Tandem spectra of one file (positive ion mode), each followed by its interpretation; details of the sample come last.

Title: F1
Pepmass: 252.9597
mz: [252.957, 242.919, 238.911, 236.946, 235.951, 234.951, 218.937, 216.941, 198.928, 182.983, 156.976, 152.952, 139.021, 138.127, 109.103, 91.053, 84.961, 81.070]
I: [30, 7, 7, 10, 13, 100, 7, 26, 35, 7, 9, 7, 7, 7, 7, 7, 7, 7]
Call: Likely inorganic or metal-containing ion. (p = 0.65). It comes off at 2.7 min.

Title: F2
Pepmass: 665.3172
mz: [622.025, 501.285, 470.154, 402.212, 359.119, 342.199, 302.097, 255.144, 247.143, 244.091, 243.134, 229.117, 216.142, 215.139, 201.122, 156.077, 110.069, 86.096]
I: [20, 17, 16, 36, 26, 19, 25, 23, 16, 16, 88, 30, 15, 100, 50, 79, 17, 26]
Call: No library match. No formula scored well. Fragments with one fitting formula: 156.077 C6H10N3O2+, 86.096 C5H12N+. Commonly read as 86.096 (leucine or isoleucine immonium), though other structures fit. It comes off at 3.3 min.

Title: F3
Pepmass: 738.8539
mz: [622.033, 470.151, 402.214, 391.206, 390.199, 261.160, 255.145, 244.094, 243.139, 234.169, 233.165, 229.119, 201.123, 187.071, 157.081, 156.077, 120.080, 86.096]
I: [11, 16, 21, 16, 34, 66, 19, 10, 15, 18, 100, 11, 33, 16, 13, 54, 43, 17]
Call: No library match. No formula scored well. Fragments with one fitting formula: 120.080 C8H10N+, 86.096 C5H12N+. Commonly read as 120.080 (phenylalanine immonium), 86.096 (leucine or isoleucine immonium), though other structures fit. It comes off at 3.6 min.

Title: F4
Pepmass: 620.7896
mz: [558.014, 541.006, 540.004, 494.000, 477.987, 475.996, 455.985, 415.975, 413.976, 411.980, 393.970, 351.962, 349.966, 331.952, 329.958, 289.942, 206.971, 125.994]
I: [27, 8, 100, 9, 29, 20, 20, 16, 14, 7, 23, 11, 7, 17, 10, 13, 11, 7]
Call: Likely inorganic or metal-containing ion. (p = 0.80). It comes off at 3.9 min.

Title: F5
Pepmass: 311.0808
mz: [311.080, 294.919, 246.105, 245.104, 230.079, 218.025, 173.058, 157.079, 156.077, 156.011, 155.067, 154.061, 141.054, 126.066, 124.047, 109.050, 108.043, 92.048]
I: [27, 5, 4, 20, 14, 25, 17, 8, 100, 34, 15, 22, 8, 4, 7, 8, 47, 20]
ion: ["C12H15N4O4S+ precursor", null, null, null, "C11H10N4O2+•", "C9H6N4OS+•", "C9H7N3O+•", null, "C6H10N3O2+", "C6H6NO2S+", null, "C6H8N3O2+", "C7H9O3+", "C5H8N3O+", null, null, "C6H6NO+", "C6H6N+"]
Call: Likely Sulfadimethoxine, COc1cc(NS(=O)(=O)c2ccc(N)cc2)nc(OC)n1 (C12H14N4O4S, [M+H]+). Likely class: Benzene and substituted derivatives. (p = 0.76). It comes off at 3.9 min.
Chance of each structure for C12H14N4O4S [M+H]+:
76% Sulfadimethoxine, COc1cc(NS(=O)(=O)c2ccc(N)cc2)nc(OC)n1
9% sulphamoprine, COc1cc(OC)nc(NS(=O)(=O)c2ccc(N)cc2)n1
5% Sulfadoxine, COc1ncnc(NS(=O)(=O)c2ccc(N)cc2)c1OC
10% other

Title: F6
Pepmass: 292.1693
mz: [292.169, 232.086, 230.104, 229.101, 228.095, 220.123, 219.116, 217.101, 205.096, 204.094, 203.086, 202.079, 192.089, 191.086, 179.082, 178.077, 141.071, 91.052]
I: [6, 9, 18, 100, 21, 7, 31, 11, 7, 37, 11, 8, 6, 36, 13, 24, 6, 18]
ion: ["C20H22NO+ precursor", null, null, "C18H13+ (C2H9NO lost)", null, null, "C17H15+ (C3H7NO lost)", "C17H13+ (C3H9NO lost)", null, null, "C16H11+ (C4H11NO lost)", null, null, "C15H11+", null, "C14H10+•", null, null]
Call: Ion formula probably C20H22NO+. A better scan would help confirm this. (p = 0.82). It comes off at 4.0 min.

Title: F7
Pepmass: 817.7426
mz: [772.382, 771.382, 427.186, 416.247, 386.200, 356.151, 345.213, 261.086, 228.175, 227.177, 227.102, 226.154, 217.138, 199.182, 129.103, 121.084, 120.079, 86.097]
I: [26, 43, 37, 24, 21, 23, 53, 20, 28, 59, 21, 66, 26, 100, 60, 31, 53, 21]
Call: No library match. No formula scored well. It comes off at 4.0 min.

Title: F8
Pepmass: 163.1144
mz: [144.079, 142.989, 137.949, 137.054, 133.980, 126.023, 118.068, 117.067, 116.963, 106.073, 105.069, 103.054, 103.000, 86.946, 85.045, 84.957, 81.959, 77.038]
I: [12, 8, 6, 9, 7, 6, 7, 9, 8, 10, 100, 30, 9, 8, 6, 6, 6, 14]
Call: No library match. No formula scored well. It comes off at 4.0 min.

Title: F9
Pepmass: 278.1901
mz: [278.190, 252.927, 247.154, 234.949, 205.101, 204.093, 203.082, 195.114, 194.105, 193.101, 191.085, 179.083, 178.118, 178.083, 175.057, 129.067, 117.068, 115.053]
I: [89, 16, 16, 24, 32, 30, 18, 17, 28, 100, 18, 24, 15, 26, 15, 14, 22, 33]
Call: Ion formula C20H24N+; adduct and structure open. Much of the strong signal is not assigned to this ion. It comes off at 4.4 min.

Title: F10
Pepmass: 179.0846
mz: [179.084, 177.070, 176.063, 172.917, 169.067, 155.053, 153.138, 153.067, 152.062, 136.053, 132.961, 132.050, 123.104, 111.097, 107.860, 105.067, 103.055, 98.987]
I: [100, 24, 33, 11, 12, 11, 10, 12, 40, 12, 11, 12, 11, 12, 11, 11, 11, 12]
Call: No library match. No formula scored well. It comes off at 4.5 min.

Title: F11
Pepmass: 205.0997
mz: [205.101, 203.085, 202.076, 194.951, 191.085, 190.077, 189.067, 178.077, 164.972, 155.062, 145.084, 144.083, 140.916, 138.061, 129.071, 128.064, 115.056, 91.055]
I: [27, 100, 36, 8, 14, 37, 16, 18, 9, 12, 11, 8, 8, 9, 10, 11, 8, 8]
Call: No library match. No formula scored well. It comes off at 4.5 min.

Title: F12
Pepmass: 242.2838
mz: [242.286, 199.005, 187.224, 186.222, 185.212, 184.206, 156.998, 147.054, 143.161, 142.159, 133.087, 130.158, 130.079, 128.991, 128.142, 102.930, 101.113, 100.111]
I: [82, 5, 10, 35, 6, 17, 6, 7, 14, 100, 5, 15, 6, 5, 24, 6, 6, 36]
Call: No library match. No formula scored well. Fragments with one fitting formula: 142.159 C9H20N+, 100.111 C6H14N+. It comes off at 4.7 min.

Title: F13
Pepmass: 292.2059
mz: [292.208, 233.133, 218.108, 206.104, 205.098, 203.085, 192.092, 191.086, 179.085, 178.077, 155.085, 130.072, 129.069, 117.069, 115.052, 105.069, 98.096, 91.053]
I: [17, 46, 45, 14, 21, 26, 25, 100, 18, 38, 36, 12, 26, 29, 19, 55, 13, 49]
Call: Ion formula C21H26N+; adduct and structure open. A better scan would help confirm this. It comes off at 4.8 min.

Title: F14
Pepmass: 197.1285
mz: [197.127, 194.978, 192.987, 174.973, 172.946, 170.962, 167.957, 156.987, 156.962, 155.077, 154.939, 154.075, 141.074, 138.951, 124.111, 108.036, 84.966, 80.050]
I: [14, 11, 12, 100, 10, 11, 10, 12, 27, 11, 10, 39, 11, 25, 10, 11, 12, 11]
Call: Ion formula probably C10H17N2O2+. This spectrum alone may not be enough to confirm it. Much of the strong signal is not assigned to this ion. It comes off at 4.9 min.

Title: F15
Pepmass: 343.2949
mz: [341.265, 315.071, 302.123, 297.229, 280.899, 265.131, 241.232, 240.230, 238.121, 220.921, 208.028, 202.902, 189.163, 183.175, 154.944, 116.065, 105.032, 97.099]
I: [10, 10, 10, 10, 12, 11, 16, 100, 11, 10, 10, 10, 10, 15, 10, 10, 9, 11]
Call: Ion formula C19H39N2O3+; adduct and structure open. A better scan would help confirm this. It comes off at 5.2 min.

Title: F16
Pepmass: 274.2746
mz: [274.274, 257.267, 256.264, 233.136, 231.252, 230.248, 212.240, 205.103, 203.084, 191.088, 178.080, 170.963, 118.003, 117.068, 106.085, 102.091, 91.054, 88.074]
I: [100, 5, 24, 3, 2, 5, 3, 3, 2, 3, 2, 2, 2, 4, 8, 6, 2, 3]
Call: Ion formula C16H36NO2+; adduct and structure open. It comes off at 5.2 min.

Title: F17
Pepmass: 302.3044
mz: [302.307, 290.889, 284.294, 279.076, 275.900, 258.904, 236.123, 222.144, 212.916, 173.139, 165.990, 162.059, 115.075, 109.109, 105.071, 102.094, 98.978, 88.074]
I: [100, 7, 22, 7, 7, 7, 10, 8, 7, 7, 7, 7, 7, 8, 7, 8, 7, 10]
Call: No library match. No formula scored well. Losses from the precursor: H2O to 284.294. It comes off at 5.9 min.

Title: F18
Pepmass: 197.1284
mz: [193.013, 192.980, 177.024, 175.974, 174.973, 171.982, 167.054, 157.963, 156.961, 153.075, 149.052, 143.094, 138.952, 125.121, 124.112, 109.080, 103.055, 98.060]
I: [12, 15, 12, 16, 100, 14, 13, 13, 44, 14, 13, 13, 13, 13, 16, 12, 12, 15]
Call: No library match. No formula scored well. Fragments with one fitting formula: 124.112 C8H14N+, 98.060 C5H8NO+. It comes off at 6.0 min.

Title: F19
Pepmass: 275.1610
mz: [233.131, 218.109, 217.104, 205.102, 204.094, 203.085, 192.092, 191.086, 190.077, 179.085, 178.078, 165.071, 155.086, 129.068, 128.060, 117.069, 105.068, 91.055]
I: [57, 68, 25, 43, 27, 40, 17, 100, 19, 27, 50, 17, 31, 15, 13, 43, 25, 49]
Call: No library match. No formula scored well. Fragments with one fitting formula: 91.055 C7H7+. Commonly read as 91.055 (benzyl or tropylium), though other structures fit. It comes off at 6.0 min.

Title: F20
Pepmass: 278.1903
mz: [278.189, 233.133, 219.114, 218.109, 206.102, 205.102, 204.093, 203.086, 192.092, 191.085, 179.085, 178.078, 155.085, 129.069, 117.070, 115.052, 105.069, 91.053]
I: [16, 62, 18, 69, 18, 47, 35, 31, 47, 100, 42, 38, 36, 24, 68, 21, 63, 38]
ion: ["C20H24N+ precursor", "C18H17+ (C2H7N lost)", null, "C17H14+•", null, null, "C16H12+•", null, null, "C15H11+ (C5H13N lost)", "C14H11+ (C6H13N lost)", "C14H10+•", "C12H11+", "C10H9+", "C9H9+", null, "C8H9+", null]
Call: Ion formula C20H24N+; adduct and structure open. A better scan would help confirm this. (p = 0.97). It comes off at 6.0 min.

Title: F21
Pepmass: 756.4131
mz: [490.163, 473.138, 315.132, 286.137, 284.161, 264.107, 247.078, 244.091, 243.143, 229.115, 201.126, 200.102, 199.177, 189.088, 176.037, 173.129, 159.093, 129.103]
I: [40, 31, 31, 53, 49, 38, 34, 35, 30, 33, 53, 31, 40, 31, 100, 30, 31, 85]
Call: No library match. No formula scored well. Fragments with one fitting formula: 129.103 C6H13N2O+. It comes off at 6.1 min.

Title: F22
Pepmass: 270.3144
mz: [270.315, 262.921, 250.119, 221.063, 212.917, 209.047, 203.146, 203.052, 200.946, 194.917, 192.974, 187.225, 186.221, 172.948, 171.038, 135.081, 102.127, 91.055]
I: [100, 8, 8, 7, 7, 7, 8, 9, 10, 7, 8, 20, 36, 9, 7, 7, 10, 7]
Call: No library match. No formula scored well. It comes off at 6.1 min.

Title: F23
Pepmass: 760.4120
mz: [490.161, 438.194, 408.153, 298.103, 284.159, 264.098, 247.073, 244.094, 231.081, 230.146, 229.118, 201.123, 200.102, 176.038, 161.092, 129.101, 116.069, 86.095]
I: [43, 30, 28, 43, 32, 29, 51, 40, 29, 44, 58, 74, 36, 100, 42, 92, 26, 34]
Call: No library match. No formula scored well. Fragments with one fitting formula: 161.092 C6H13N2O3+. It comes off at 6.1 min.

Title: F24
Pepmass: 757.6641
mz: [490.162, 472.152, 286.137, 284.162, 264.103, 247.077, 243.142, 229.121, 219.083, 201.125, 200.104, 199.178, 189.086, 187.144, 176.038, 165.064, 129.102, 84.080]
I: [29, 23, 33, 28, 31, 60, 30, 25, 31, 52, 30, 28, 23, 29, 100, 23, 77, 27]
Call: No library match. No formula scored well. Fragments with one fitting formula: 129.102 C6H13N2O+, 84.080 C5H10N+. Commonly read as 84.080 (lysine or pipecolate immonium), though other structures fit. It comes off at 6.3 min.

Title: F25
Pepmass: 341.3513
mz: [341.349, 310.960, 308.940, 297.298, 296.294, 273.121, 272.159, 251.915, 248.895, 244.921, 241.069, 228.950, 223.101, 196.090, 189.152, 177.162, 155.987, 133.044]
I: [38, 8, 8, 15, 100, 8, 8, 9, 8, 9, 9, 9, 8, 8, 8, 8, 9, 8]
ion: ["C21H45N2O+ precursor", null, null, null, "C19H38NO+ (C2H7N lost)", null, null, null, null, null, null, null, null, null, null, null, null, null]
Call: Ion formula probably C21H45N2O+. A better scan would help confirm this. (p = 0.74). It comes off at 6.5 min.

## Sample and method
MS platform: maXis
Study design: Fecal metabolomics of young male mice given human milk oligosaccharides or related oligosaccharides (2FL, 3SL, 6SL, GOS, pooled HMO) in drinking water. Feces were sampled before, during and after treatment to follow the metabolic effect over time.
Run type: blank
Method: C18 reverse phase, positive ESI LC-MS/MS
